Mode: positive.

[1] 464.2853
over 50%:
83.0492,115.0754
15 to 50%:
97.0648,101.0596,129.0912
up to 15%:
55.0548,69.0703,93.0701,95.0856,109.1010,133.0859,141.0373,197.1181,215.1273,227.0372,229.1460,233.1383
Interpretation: Tentatively CCCCC(O)CC(=O)OC(CCC)CC(=O)OC(CC)CC(=O)OC(C)CC(=O)O or a related isomer (C22H38O9, [M+NH4]+). Elutes at 4.2 min.
Peaks: 55.0548 C4H7+; 69.0703 C5H9+; 83.0492 C5H7O+; 93.0701 C7H9+; 95.0856 C7H11+; 97.0648 C6H9O+; 101.0596 C5H9O2+; 109.1010 C8H13+; 115.0754 C6H11O2+; 129.0912 C7H13O2+; 133.0859 C6H13O3+; 197.1181 C11H17O3+; 215.1273 C11H19O4+; 233.1383 C11H21O5+

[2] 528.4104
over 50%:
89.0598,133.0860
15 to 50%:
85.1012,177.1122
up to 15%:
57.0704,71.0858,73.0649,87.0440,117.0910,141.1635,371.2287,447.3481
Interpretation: [M+NH4]+ of C26H54O9; probably CCCCCCCCCCOCCOCCOCCOCCOCCOCCOCCOCCO or a near isomer. Elutes at 4.4 min.
Ranked candidates for C26H54O9 [M+NH4]+: CCCCCCCCCCOCCOCCOCCOCCOCCOCCOCCOCCO, p=0.71; something else, p=0.29
Peaks: 57.0704 C4H9+; 71.0858 C5H11+; 85.1012 C6H13+; 87.0440 C4H7O2+; 89.0598 C4H9O2+; 133.0860 C6H13O3+; 177.1122 C8H17O4+; 371.2287 C16H35O9+

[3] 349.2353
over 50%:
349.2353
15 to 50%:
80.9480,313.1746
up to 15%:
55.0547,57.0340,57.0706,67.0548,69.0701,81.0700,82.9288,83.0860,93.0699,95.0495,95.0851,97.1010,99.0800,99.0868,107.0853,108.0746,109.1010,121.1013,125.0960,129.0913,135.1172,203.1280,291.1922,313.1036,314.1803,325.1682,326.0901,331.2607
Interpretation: Tentative composition C19H34NaO4+. This scan alone may not settle the call. Elutes at 4.3 min.

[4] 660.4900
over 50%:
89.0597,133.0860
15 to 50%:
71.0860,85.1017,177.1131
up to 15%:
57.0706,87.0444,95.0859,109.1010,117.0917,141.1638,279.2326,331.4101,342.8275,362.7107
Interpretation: Tentatively CCCCCCCCCCOCCOCCOCCOCCOCCOCCOCCOCCOCCOCCOCCO or a related isomer (C32H66O12, [M+NH4]+). Elutes at 4.3 min.
Ranked candidates for C32H66O12 [M+NH4]+: CCCCCCCCCCOCCOCCOCCOCCOCCOCCOCCOCCOCCOCCOCCO, p=0.52; something else, p=0.48
Peaks: 57.0706 C4H9+; 71.0860 C5H11+; 85.1017 C6H13+; 87.0444 C4H7O2+; 89.0597 C4H9O2+; 95.0859 C7H11+; 109.1010 C8H13+; 133.0860 C6H13O3+; 141.1638 C10H21+; 177.1131 C8H17O4+; 279.2326 C18H31O2+

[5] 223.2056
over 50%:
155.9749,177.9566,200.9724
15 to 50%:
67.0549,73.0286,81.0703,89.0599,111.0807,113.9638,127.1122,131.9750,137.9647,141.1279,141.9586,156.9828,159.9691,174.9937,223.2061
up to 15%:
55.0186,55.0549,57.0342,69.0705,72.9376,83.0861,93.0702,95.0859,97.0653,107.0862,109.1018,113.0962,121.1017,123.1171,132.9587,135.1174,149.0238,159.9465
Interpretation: C15H27O+; most likely C15H26O as [M+H]+. No structure assigned. Much of the strong signal is not assigned to this ion. Elutes at 4.2 min.

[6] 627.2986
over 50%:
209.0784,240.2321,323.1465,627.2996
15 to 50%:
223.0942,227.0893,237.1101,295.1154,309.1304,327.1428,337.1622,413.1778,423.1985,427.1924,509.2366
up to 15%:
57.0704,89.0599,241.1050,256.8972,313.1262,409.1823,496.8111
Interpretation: C29H48NaO13+; most likely C29H48O13 as [M+Na]+. No structure assigned. Elutes at 4.4 min.
Peaks: 57.0704 C4H9+; 89.0599 C4H9O2+; 209.0784 C9H14NaO4+; 223.0942 C10H16NaO4+; 227.0893 C9H16NaO5+; 237.1101 C11H18NaO4+; 241.1050 C10H18NaO5+; 295.1154 C13H20NaO6+; 309.1304 C14H22NaO6+; 313.1262 C13H22NaO7+; 323.1465 C15H24NaO6+; 337.1622 C16H26NaO6+; 409.1823 C19H30NaO8+; 413.1778 C18H30NaO9+; 423.1985 C20H32NaO8+; 427.1924 C19H32NaO9+; 627.2996 C29H48NaO13+ (precursor)

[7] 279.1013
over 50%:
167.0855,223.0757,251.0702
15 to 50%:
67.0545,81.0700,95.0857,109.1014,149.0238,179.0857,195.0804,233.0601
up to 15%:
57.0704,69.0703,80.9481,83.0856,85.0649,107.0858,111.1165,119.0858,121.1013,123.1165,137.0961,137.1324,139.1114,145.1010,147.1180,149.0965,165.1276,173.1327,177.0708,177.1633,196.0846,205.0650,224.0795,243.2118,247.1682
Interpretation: C18H15O3+; most likely C18H14O3 as [M+H]+. No structure assigned. Elutes at 4.4 min.
Ranked candidates: 2-ethoxy-3-phenylnaphthalene-1,4-dione, CCOC1=C(c2ccccc2)C(=O)c2ccccc2C1=O as [M+H]+, p=0.49; 2-ethoxy-6-phenylnaphthalene-1,4-dione, CCOC1=CC(=O)c2cc(-c3ccccc3)ccc2C1=O as [M+H]+, p=0.07; ethyl 2-[3-(2-hydroxyphenyl)prop-2-enoyl]benzoate, CCOC(=O)c1ccccc1C(=O)C=Cc1ccccc1O as [M+H-H2O]+, p=0.04; CCOC1=C(c2ccccc2)C(=O)C(=O)c2ccccc21 as [M+H]+ (in silico), p=0.03; something else, p=0.37
Peaks: 67.0545 C5H7+; 81.0700 C6H9+; 149.0238 C8H5O3+; 167.0855 C13H11+; 177.0708 C14H9+; 179.0857 C14H11+; 195.0804 C14H11O+ (loss of C4H4O2); 205.0650 C15H9O+ (loss of C3H6O2); 223.0757 C15H11O2+ (loss of C3H4O); 233.0601 C16H9O2+ (loss of C2H6O); 251.0702 C16H11O3+ (loss of C2H4)

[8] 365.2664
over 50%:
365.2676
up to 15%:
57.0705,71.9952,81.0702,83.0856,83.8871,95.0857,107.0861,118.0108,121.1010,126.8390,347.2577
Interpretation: Tentative composition C20H38NaO4+. Elutes at 4.3 min.
Peaks: 57.0705 C4H9+; 81.0702 C6H9+; 83.0856 C6H11+; 95.0857 C7H11+; 107.0861 C8H11+; 121.1010 C9H13+; 365.2676 C20H38NaO4+ (precursor)

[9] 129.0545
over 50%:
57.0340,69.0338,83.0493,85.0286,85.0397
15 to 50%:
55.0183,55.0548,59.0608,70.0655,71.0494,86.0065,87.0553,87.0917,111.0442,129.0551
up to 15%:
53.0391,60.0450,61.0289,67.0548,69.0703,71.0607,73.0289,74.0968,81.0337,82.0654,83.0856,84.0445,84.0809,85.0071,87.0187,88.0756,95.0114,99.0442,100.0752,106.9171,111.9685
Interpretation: Losses from the precursor: H2O to 111.0442, CH2O2 to 83.0493, C2H4O2 to 69.0338, C2H2O3 to 55.0548. Fragments with one fitting formula: 111.0442 C6H7O2+, 99.0442 C5H7O2+, 87.0553 C3H7N2O+, 85.0397 C3H5N2O+, 85.0286 C4H5O2+, 84.0445 C4H6NO+, 83.0493 C5H7O+, 71.0494 C4H7O+, 69.0338 C4H5O+, 61.0289 C2H5O2+, 59.0608 C2H7N2+, 57.0340 C3H5O+, 55.0548 C4H7+, 55.0183 C3H3O+. Elutes at 4.3 min.

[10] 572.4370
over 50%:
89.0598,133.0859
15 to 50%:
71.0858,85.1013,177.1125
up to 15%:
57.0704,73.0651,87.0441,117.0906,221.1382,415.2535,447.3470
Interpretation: Tentatively CCCCCCCCCCOCCOCCOCCOCCOCCOCCOCCOCCOCCO or a related isomer (C28H58O10, [M+NH4]+). Elutes at 4.4 min.
Ranked candidates for C28H58O10 [M+NH4]+: CCCCCCCCCCOCCOCCOCCOCCOCCOCCOCCOCCOCCO, p=0.53; CC(C)CCCCCCCOCCOCCOCCOCCOCCOCCOCCOCCOCCO, p=0.04; something else, p=0.43
Peaks: 57.0704 C4H9+; 71.0858 C5H11+; 85.1013 C6H13+; 87.0441 C4H7O2+; 89.0598 C4H9O2+; 133.0859 C6H13O3+; 177.1125 C8H17O4+

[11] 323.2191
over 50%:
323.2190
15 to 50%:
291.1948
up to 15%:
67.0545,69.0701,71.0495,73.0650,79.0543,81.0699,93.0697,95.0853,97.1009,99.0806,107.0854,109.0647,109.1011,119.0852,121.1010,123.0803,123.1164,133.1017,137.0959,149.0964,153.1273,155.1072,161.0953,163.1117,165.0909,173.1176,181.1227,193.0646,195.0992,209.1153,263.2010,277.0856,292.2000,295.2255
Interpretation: C17H32NaO4+; most likely C17H32O4 as [M+Na]+. No structure assigned. Another ion of the same compound would help confirm this. Elutes at 4.3 min.
Peaks: 67.0545 C5H7+; 69.0701 C5H9+; 71.0495 C4H7O+; 73.0650 C4H9O+; 81.0699 C6H9+; 93.0697 C7H9+; 95.0853 C7H11+; 97.1009 C7H13+; 107.0854 C8H11+; 109.1011 C8H13+; 119.0852 C9H11+; 121.1010 C9H13+; 123.0803 C8H11O+; 137.0959 C9H13O+; 149.0964 C10H13O+; 153.1273 C10H17O+; 163.1117 C11H15O+; 165.0909 C10H13O2+; 173.1176 C9H17O3+; 181.1227 C11H17O2+; 195.0992 C9H16NaO3+; 209.1153 C10H18NaO3+; 323.2190 C17H32NaO4+ (precursor)

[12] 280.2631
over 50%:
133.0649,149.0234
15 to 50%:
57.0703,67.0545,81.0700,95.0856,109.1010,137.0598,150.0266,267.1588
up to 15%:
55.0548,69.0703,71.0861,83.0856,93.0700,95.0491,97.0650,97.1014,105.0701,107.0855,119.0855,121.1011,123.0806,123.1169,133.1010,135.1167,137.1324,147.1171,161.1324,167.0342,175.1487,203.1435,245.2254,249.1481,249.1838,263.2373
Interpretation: Composition C18H34NO+; not identified further. This scan alone may not settle the call. Elutes at 4.2 min.

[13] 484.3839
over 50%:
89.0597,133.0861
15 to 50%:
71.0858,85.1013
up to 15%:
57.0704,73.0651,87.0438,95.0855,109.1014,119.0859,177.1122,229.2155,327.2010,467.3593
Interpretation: Tentatively CCCCCCCCCCOCCOCCOCCOCCOCCOCCOCCO or a related isomer (C24H50O8, [M+NH4]+). Elutes at 4.4 min.
Ranked candidates for C24H50O8 [M+NH4]+: CCCCCCCCCCOCCOCCOCCOCCOCCOCCOCCO, p=0.67; something else, p=0.33
Peaks: 57.0704 C4H9+; 71.0858 C5H11+; 85.1013 C6H13+; 89.0597 C4H9O2+; 133.0861 C6H13O3+; 177.1122 C8H17O4+; 327.2010 C14H31O8+; 467.3593 C24H51O8+ (loss of NH3)

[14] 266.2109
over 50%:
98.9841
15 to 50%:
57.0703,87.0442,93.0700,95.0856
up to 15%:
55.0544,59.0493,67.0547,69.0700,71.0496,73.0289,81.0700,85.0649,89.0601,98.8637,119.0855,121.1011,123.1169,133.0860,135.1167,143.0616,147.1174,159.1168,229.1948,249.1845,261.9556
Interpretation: Fragments with one fitting formula: 147.1174 C11H15+, 121.1011 C9H13+, 119.0855 C9H11+, 95.0856 C7H11+, 93.0700 C7H9+, 89.0601 C4H9O2+, 87.0442 C4H7O2+, 81.0700 C6H9+, 73.0289 C3H5O2+, 69.0700 C5H9+, 57.0703 C4H9+. Elutes at 4.3 min.

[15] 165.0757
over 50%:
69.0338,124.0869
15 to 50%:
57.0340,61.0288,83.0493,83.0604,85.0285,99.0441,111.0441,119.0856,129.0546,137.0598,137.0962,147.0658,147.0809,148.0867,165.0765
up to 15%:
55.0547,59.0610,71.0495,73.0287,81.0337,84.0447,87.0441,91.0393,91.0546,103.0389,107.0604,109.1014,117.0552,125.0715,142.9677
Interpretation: C6H13O5+; most likely C6H12O5 as [M+H]+. No structure assigned. Elutes at 4.3 min.
Ranked candidates: 1,5-anhydro-glucitol, OCC1OCC(O)C(O)C1O as [M+H]+, p=0.06; 2-[(1R)-1,2-dihydroxyethyl]oxolane-3,4-diol, OCC(O)C1OCC(O)C1O as [M+H]+, p=0.05; Mannitol, OCC(O)C(O)C(O)C(O)CO as [M+H-H2O]+, p=0.04; Arabino-2-deoxyhexose, OCC1OC(O)CC(O)C1O as [M+H]+, p=0.04; something else, p=0.81
Peaks: 55.0547 C4H7+; 57.0340 C3H5O+; 61.0288 C2H5O2+; 69.0338 C4H5O+ (loss of C2H8O4); 71.0495 C4H7O+ (loss of C2H6O4); 73.0287 C3H5O2+ (loss of C3H8O3); 81.0337 C5H5O+ (loss of CH8O4); 83.0493 C5H7O+ (loss of CH6O4); 85.0285 C4H5O2+ (loss of C2H8O3); 87.0441 C4H7O2+ (loss of C2H6O3); 91.0393 C3H7O3+ (loss of C3H6O2); 99.0441 C5H7O2+ (loss of CH6O3); 103.0389 C4H7O3+ (loss of C2H6O2); 111.0441 C6H7O2+ (loss of 3 H2O); 117.0552 C5H9O3+ (loss of CH4O2); 129.0546 C6H9O3+ (loss of 2 H2O); 147.0658 C6H11O4+ (loss of H2O); 165.0765 C6H13O5+ (precursor)

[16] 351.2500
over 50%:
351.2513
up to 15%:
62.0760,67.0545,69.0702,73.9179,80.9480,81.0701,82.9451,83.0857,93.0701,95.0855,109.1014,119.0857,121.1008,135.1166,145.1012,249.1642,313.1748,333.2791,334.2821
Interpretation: C19H36NaO4+; most likely C19H36O4 as [M+Na]+. No structure assigned. Another ion of the same compound would help confirm this. Elutes at 4.2 min.
Peaks: 67.0545 C5H7+; 69.0702 C5H9+; 81.0701 C6H9+; 83.0857 C6H11+; 93.0701 C7H9+; 95.0855 C7H11+; 109.1014 C8H13+; 119.0857 C9H11+; 121.1008 C9H13+; 135.1166 C10H15+; 145.1012 C11H13+; 351.2513 C19H36NaO4+ (precursor)

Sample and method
Source given for the study: environmental samples
Mass spectrometer: Q Exactive
Preparation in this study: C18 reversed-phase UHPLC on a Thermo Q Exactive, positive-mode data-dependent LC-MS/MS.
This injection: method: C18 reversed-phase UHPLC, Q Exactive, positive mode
Data set: EMP 500 Metabolomics
